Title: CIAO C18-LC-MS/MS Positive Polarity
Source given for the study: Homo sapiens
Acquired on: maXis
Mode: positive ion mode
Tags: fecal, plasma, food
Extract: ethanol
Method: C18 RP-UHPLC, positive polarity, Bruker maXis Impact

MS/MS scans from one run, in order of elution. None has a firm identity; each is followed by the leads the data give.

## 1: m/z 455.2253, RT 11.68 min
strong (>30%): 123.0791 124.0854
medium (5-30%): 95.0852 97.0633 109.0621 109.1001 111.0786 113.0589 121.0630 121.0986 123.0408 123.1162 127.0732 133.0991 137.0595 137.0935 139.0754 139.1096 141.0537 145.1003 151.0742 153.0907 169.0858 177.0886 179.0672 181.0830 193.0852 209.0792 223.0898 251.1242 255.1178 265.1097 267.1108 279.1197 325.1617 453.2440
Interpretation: By mass alone: 153.0907 C9H13O2+, 123.1162 C9H15+, 113.0589 C6H9O2+, 109.1001 C8H13+, 95.0852 C7H11+. No confident formula. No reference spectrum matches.

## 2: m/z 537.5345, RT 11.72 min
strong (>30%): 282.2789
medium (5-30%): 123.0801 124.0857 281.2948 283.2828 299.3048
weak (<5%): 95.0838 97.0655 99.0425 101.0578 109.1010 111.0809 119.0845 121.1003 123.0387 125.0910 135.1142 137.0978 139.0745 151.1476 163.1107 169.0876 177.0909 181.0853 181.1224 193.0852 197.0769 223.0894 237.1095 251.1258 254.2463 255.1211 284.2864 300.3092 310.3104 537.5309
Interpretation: Tentative composition C34H69N2O2+. A better scan would help confirm this.

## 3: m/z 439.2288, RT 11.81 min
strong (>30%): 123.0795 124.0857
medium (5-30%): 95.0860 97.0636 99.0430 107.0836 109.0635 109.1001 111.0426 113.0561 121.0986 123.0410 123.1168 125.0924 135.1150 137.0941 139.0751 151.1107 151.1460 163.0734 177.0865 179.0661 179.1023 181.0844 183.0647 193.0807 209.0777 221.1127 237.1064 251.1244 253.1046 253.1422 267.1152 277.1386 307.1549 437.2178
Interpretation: By mass alone: 151.1107 C10H15O+, 139.0751 C8H11O2+, 124.0857 C6H10N3+, 109.1001 C8H13+. No confident formula. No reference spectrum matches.

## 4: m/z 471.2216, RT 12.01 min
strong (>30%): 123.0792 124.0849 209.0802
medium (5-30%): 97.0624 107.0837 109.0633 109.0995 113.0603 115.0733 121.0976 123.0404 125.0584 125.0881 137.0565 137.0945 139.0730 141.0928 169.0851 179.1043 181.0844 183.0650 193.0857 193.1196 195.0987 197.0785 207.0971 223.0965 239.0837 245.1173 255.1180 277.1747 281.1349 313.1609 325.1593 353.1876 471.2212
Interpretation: By mass alone: 169.0851 C9H13O3+. No confident formula. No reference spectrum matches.

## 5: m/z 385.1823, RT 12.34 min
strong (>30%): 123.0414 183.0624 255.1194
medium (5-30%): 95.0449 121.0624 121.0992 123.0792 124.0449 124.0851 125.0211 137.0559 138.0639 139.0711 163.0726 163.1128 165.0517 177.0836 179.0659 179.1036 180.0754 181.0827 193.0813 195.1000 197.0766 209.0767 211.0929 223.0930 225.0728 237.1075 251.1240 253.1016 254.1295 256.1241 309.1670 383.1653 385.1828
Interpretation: Tentative composition C17H30NaO8+. Estimated probability 0.60.

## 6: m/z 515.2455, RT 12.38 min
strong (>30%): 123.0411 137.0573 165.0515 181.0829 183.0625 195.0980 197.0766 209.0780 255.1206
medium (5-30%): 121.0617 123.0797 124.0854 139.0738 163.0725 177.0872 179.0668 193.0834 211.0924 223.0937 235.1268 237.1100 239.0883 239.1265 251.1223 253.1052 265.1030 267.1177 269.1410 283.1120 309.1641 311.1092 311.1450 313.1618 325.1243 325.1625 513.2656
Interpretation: Tentative composition C21H35N6O9+. This spectrum alone may not be enough to confirm it. Estimated probability 0.81.

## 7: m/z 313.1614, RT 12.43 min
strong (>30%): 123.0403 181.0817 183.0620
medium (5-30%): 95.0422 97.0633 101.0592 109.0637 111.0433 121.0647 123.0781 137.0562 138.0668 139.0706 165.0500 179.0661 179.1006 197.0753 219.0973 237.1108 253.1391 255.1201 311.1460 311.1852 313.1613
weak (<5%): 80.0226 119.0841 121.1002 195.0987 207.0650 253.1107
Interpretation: Neutral losses: C2H4O2 to 253.1391. Likely formula C14H26O6 ([M+Na]+, ion C14H26NaO6+). Estimated probability 0.76.

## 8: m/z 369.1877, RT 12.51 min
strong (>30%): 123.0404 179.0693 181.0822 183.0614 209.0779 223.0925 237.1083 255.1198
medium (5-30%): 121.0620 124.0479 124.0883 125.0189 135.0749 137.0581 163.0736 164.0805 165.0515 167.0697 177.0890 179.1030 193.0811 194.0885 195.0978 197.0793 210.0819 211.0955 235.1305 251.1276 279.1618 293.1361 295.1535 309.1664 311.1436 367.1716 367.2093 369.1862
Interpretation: Tentative composition C17H30NaO7+. Another ion of the same compound would help confirm this. Estimated probability 0.69.

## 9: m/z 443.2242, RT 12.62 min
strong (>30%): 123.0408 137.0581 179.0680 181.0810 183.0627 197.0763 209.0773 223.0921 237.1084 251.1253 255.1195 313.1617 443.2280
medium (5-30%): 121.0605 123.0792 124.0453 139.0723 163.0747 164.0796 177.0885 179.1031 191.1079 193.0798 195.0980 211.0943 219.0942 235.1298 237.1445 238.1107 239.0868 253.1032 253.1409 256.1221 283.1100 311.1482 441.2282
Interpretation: Tentative composition C20H36NaO9+. Another ion of the same compound would help confirm this. Estimated probability 0.76.

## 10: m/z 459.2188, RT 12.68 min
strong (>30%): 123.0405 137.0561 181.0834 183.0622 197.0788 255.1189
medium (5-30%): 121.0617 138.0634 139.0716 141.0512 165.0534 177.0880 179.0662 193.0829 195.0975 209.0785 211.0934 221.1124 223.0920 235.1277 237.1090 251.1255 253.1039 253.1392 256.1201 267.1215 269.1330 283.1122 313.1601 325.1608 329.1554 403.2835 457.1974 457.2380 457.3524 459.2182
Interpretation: Neutral losses: C6H10O4 to 313.1601. No confident formula. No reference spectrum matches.

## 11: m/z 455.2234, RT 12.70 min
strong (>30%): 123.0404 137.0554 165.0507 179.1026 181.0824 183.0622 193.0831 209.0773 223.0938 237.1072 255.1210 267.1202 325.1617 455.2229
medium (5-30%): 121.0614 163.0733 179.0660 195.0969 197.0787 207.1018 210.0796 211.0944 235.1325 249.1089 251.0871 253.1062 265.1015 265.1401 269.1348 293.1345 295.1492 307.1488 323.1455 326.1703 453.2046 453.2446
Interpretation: Likely formula C21H36O9 ([M+Na]+, ion C21H36NaO9+). A better scan would help confirm this. Estimated probability 0.75.

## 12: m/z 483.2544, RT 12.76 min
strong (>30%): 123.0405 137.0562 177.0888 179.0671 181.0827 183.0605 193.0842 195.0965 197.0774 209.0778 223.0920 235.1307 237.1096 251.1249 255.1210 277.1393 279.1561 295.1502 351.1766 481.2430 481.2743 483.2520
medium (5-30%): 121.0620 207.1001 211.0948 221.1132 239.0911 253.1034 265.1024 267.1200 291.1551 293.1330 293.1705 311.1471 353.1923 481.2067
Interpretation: Tentative composition C23H40NaO9+. A better scan would help confirm this. Estimated probability 0.56.

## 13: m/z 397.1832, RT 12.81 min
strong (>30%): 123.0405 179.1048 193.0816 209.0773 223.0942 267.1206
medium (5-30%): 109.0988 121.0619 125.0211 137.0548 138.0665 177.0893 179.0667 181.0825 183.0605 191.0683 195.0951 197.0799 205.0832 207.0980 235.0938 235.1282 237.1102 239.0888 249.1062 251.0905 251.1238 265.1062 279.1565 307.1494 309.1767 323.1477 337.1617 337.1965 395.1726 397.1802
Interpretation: Neutral losses: C6H10O4 to 251.1238, C6H10O5 to 235.1282. Likely formula C18H30O8 ([M+Na]+, ion C18H30NaO8+). A better scan would help confirm this. Estimated probability 0.83.

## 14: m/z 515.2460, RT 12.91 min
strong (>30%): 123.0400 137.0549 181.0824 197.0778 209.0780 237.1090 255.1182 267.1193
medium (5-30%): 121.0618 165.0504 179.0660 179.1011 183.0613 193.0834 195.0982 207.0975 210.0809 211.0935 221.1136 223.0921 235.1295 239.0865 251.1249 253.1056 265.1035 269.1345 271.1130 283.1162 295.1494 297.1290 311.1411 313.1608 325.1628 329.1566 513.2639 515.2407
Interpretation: Tentative composition C21H35N6O9+. This spectrum alone may not be enough to confirm it. Estimated probability 0.82.

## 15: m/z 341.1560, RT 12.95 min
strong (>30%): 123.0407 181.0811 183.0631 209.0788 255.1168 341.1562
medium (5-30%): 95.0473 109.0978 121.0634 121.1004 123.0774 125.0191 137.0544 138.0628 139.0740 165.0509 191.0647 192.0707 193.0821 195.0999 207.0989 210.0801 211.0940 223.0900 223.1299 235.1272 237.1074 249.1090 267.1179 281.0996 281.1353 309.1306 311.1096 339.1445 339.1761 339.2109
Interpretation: Tentative composition C15H26NaO7+. Another ion of the same compound would help confirm this.
